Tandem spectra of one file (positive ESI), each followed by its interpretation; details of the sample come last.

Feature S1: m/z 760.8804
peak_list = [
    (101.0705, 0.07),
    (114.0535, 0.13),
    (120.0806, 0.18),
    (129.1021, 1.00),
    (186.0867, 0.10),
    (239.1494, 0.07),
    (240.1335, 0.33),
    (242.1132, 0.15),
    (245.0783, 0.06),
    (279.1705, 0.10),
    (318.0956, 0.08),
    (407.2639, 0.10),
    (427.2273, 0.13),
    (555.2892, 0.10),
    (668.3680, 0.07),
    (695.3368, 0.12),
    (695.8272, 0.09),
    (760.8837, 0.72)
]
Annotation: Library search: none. Formula: undetermined. Fragments with one fitting formula: 120.0806 C8H10N+, 101.0705 C4H9N2O+. Retention time: 260 s.

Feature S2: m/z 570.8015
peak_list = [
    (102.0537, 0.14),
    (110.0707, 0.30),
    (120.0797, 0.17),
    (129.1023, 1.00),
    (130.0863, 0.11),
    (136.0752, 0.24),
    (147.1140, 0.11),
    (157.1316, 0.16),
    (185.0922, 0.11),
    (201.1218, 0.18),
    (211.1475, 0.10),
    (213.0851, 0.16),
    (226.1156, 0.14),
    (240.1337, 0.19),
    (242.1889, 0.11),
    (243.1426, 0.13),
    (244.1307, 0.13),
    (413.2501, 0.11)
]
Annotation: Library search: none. Formula: undetermined. Fragments with one fitting formula: 102.0537 C4H8NO2+. Retention time: 261 s.

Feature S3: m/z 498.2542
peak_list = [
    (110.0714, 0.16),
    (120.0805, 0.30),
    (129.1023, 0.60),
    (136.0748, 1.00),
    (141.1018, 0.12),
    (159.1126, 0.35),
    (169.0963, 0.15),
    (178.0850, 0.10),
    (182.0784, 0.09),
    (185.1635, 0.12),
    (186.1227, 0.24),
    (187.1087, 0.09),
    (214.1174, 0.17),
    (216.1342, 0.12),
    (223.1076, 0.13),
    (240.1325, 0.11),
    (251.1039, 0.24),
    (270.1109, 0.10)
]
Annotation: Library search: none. Formula: undetermined. Fragments with one fitting formula: 120.0805 C8H10N+. Retention time: 265 s.

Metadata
Source: Mus musculus
Mass spectrometer: maXis
Preparation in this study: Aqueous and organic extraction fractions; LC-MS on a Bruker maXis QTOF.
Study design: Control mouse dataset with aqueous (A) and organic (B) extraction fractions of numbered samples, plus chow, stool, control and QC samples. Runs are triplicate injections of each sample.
Extract: aqueous
Title: Mouse dataset
